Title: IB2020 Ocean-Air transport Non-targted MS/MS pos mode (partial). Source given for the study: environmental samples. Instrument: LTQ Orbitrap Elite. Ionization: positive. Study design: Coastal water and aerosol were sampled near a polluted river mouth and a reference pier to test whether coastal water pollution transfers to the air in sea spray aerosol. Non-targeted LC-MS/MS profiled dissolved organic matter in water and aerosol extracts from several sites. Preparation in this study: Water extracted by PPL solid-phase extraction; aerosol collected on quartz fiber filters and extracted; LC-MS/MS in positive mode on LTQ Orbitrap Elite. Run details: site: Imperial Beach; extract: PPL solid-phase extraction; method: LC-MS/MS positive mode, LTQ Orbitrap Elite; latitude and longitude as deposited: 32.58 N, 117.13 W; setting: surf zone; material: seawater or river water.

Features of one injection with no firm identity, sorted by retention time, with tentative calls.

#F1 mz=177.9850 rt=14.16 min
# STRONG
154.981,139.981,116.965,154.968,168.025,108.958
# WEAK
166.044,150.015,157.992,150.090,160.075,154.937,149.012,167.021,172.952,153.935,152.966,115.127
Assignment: Reads as inorganic or metal-containing ion. Estimated probability 0.80.

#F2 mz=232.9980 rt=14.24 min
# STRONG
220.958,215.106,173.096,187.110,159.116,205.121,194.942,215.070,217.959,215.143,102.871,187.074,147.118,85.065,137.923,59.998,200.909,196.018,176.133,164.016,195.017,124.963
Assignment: Formula: undetermined. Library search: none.

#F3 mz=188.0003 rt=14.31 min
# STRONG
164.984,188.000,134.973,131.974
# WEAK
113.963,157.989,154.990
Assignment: Reads as inorganic or metal-containing ion. Estimated probability 0.80.
